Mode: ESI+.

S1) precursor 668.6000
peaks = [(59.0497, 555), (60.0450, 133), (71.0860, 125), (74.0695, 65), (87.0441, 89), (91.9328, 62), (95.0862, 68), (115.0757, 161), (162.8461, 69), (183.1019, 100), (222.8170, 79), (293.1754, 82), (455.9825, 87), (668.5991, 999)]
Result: Low-mass fragments fit 115.0757 C6H11O2+, 95.0862 C7H11+, 87.0441 C4H7O2+, 71.0860 C5H11+, 60.0450 C2H6NO+, 59.0497 C3H7O+. Candidate ion formulas, none certain: C44H78NO3+ (63% of fragment height). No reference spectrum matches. Observed at 415 s.

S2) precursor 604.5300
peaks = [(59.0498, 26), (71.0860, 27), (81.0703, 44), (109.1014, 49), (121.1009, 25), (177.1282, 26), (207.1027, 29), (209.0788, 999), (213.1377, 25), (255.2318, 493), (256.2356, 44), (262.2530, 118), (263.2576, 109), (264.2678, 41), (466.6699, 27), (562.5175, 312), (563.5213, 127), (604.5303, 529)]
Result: Best ion formula, uncertain: C38H70NO4+. A better scan would help confirm this. Observed at 443 s.

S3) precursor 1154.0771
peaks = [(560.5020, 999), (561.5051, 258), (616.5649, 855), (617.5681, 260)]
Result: Best ion formula, uncertain: C72H142N2NaO6+. This ion alone may not settle the call. Much of the strong signal is not assigned to this ion. Observed at 423 s.

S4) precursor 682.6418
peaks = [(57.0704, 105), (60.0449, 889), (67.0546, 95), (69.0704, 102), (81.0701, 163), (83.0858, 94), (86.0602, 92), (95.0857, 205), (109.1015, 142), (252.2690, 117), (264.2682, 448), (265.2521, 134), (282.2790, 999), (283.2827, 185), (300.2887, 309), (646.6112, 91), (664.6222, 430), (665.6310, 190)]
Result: Low-mass fragments fit 109.1015 C8H13+, 95.0857 C7H11+, 86.0602 C4H8NO+, 83.0858 C6H11+, 81.0701 C6H9+, 69.0704 C5H9+, 67.0546 C5H7+, 60.0449 C2H6NO+, 57.0704 C4H9+. Formula: undetermined. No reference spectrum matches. Observed at 411 s.

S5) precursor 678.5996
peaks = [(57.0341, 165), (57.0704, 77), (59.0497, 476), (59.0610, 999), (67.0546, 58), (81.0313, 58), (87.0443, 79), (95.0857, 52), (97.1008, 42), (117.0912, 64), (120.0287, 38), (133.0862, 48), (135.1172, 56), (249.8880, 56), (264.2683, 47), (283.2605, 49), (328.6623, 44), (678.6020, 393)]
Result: Best ion formula, uncertain: C40H81NNaO5+. This ion alone may not settle the call. Observed at 422 s.

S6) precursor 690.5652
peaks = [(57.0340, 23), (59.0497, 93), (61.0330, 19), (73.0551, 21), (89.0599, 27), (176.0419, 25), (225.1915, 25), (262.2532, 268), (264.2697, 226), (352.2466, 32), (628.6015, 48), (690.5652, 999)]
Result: Low-mass fragments fit 89.0599 C4H9O2+, 59.0497 C3H7O+, 57.0340 C3H5O+. Formula: undetermined. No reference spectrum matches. Observed at 425 s.

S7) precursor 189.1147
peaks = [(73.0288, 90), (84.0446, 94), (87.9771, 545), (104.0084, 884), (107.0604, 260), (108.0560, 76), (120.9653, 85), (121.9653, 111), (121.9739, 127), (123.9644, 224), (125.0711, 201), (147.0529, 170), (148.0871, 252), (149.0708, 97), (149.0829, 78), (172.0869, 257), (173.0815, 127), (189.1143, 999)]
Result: Best ion formula, uncertain: C10H13N4+. Observed at 415 s.

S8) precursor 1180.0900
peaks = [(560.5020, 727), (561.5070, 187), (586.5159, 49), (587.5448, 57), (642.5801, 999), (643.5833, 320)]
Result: Best ion formula, uncertain: C76H143N2O6+. This ion alone may not settle the call. Much of the strong signal is not assigned to this ion. Observed at 423 s.

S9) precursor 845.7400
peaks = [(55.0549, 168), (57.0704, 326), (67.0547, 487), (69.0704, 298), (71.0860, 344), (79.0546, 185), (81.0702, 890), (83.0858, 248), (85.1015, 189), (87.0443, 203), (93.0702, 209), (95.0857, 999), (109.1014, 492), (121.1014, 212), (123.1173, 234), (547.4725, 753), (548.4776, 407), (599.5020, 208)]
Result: Best ion formula, uncertain: C53H98NO6+. Observed at 429 s.

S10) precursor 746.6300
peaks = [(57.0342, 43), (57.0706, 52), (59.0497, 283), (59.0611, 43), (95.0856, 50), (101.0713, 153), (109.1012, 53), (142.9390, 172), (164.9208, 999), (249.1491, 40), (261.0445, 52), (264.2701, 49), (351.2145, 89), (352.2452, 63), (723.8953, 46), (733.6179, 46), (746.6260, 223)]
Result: Low-mass fragments fit 109.1012 C8H13+, 101.0713 C4H9N2O+, 59.0497 C3H7O+, 57.0706 C4H9+. Formula: undetermined. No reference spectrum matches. Observed at 438 s.

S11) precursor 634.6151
peaks = [(57.0342, 106, "C3H5O+"), (57.0705, 48, "C4H9+"), (59.0497, 450, "C3H7O+"), (60.0449, 999, "C2H6NO+"), (71.0859, 57, "C5H11+"), (81.0702, 48, "C6H9+"), (87.0443, 306, "C4H7O2+"), (89.0600, 39), (95.0859, 90, "C7H11+"), (97.1016, 41, "C7H13+"), (109.1015, 49, "C8H13+"), (117.0912, 140, "C6H13O2+"), (264.2695, 54, "C18H34N+"), (266.2477, 234, "C17H32NO+"), (267.1204, 133), (280.2636, 260, "C18H34NO+"), (284.2573, 51, "C17H34NO2+"), (298.2735, 39)]
Result: Best ion formula, uncertain: C41H80NO3+. This ion alone may not settle the call. (p = 0.63). Observed at 415 s.

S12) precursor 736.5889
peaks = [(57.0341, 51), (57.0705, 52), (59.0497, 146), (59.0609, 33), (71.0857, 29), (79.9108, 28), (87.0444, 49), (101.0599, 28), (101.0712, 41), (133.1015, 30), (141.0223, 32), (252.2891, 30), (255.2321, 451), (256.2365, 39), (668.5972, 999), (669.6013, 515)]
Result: Low-mass fragments fit 59.0497 C3H7O+, 57.0705 C4H9+, 57.0341 C3H5O+. Formula: undetermined. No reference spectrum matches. Observed at 428 s.

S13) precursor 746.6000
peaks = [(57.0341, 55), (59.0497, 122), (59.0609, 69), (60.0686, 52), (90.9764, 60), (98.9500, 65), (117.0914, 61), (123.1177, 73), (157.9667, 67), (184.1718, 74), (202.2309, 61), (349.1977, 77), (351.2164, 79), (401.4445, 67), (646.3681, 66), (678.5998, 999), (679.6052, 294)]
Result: Low-mass fragments fit 123.1177 C9H15+, 117.0914 C6H13O2+, 59.0609 C2H7N2+, 59.0497 C3H7O+, 57.0341 C3H5O+. Formula: undetermined. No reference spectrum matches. Observed at 420 s.

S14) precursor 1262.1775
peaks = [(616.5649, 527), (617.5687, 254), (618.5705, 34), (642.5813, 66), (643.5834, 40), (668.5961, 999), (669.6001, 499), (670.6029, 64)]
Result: Ion formula C80H154N2NaO6+; adduct and structure open. This ion alone may not settle the call. Much of the strong signal is not assigned to this ion. Observed at 426 s.

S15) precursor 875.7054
peaks = [(57.0342, 222, "C3H5O+"), (59.0497, 999, "C3H7O+"), (67.0547, 174, "C5H7+"), (69.0703, 82, "C5H9+"), (81.0702, 294, "C6H9+"), (87.0442, 115, "C4H7O2+"), (95.0855, 203, "C7H11+"), (99.0804, 62, "C6H11O+"), (107.0857, 55, "C8H11+"), (108.1431, 56), (109.1016, 58, "C8H13+"), (115.0751, 91, "C6H11O2+"), (117.0912, 301, "C6H13O2+"), (157.1234, 68, "C9H17O2+"), (175.1325, 62, "C9H19O3+"), (233.1741, 72, "C12H25O4+"), (452.0319, 57), (595.4683, 76, "C37H64NaO4+")]
Result: Best ion formula, uncertain: C55H96NaO6+. Observed at 444 s.

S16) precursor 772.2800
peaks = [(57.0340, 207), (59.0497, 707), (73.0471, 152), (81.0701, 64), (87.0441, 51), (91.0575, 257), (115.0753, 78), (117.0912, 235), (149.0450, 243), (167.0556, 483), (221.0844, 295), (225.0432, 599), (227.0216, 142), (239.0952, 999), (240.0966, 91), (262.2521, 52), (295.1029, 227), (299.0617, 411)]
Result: Reads as siloxane background ion. (p = 0.95). Observed at 421 s.

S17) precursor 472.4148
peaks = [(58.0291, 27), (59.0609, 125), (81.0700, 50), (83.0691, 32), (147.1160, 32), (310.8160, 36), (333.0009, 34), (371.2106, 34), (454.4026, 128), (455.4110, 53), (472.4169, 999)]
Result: Low-mass fragments fit 81.0700 C6H9+, 59.0609 C2H7N2+, 58.0291 C2H4NO+. Formula: undetermined. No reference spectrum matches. Observed at 444 s.

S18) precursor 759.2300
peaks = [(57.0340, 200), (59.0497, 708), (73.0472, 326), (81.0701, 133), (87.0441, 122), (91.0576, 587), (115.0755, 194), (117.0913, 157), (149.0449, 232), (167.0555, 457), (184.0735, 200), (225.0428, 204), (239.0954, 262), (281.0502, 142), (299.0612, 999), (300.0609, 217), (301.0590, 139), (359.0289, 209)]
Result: Low-mass fragments fit 117.0913 C6H13O2+, 87.0441 C4H7O2+, 81.0701 C6H9+, 59.0497 C3H7O+, 57.0340 C3H5O+. Formula: undetermined. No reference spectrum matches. Observed at 445 s.

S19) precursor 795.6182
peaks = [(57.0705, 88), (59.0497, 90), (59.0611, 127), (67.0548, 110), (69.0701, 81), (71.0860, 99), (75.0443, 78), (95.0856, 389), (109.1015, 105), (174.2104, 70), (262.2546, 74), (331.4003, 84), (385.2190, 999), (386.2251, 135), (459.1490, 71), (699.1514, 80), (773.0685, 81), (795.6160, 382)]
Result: Low-mass fragments fit 109.1015 C8H13+, 95.0856 C7H11+, 75.0443 C3H7O2+, 71.0860 C5H11+, 69.0701 C5H9+, 67.0548 C5H7+, 59.0611 C2H7N2+, 59.0497 C3H7O+, 57.0705 C4H9+. Formula: undetermined. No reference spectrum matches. Observed at 442 s.

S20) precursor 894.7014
peaks = [(57.0341, 190, "C3H5O+"), (59.0498, 999, "C3H7O+"), (65.9665, 43), (66.9036, 38), (69.0328, 38), (72.8803, 46), (81.0702, 43, "C6H9+"), (87.0444, 74, "C4H7O2+"), (115.0756, 195, "C6H11O2+"), (117.0911, 254, "C6H13O2+"), (265.9702, 55), (394.4375, 56), (422.2811, 51), (437.4442, 49), (642.6395, 47, "C40H84NO4+"), (724.9728, 53), (765.8648, 59)]
Result: A weak lead: HexCer 44:1;O4, C50H97NO10, [M+Na]+. This ion alone may not settle the call. (p = 0.68). Observed at 430 s.

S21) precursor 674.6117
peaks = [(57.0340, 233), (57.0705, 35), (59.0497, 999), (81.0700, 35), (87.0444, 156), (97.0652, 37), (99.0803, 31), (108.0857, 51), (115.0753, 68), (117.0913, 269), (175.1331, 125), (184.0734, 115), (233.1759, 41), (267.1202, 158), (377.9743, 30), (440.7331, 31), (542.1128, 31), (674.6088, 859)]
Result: Low-mass fragments fit 117.0913 C6H13O2+, 87.0444 C4H7O2+, 59.0497 C3H7O+, 57.0340 C3H5O+. Candidate ion formulas, none certain: C43H80NO4+ (72% of fragment height). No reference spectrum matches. Observed at 416 s.

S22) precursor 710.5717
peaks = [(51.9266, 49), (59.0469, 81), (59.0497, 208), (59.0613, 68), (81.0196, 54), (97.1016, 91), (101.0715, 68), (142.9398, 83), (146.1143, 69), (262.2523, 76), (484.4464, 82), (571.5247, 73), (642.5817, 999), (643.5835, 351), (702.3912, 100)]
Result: Low-mass fragments fit 101.0715 C4H9N2O+, 97.1016 C7H13+, 59.0497 C3H7O+. Formula: undetermined. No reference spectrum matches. Observed at 437 s.

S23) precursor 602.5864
peaks = [(81.0701, 27), (82.0654, 45, "C5H8N+"), (95.0856, 32), (236.2381, 25), (250.2531, 82, "C17H32N+"), (262.2529, 999, "C18H32N+"), (263.2564, 167), (264.2683, 31), (280.2634, 112, "C18H34NO+"), (281.2659, 21), (602.5880, 25, "C40H76NO2+ (precursor)")]
Result: A weak lead: Cer 40:2;O2, C40H77NO3, [M+H-H2O]+. (p = 0.63). Observed at 431 s.

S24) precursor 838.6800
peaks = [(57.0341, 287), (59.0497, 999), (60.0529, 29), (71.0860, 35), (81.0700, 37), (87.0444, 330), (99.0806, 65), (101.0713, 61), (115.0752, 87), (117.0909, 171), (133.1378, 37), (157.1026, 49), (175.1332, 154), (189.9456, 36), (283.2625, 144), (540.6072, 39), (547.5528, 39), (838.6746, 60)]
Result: Low-mass fragments fit 101.0713 C4H9N2O+, 99.0806 C6H11O+, 87.0444 C4H7O2+, 59.0497 C3H7O+, 57.0341 C3H5O+. Formula: undetermined. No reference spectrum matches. Observed at 449 s.

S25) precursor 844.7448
peaks = [(57.0704, 401, "C4H9+"), (67.0547, 643, "C5H7+"), (69.0704, 353, "C5H9+"), (71.0859, 358, "C5H11+"), (81.0701, 999, "C6H9+"), (83.0858, 349, "C6H11+"), (85.1014, 171, "C6H13+"), (93.0699, 275, "C7H9+"), (95.0856, 960, "C7H11+"), (97.1014, 210, "C7H13+"), (107.0855, 189, "C8H11+"), (109.1014, 500, "C8H13+"), (121.1013, 206, "C9H13+"), (123.1170, 365, "C9H15+"), (135.1167, 164, "C10H15+"), (547.4731, 871, "C35H63O4+"), (548.4791, 274), (599.5048, 201, "C39H67O4+")]
Result: Likely formula C53H94O6 ([M+NH4]+, ion C53H98NO6+). (p = 0.89). Observed at 418 s.

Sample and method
Organism or sample type: Homo sapiens
Mass spectrometer: Q Exactive
Extract: ethanol-water (9:1)
Material: feces
Time: day 7
Method: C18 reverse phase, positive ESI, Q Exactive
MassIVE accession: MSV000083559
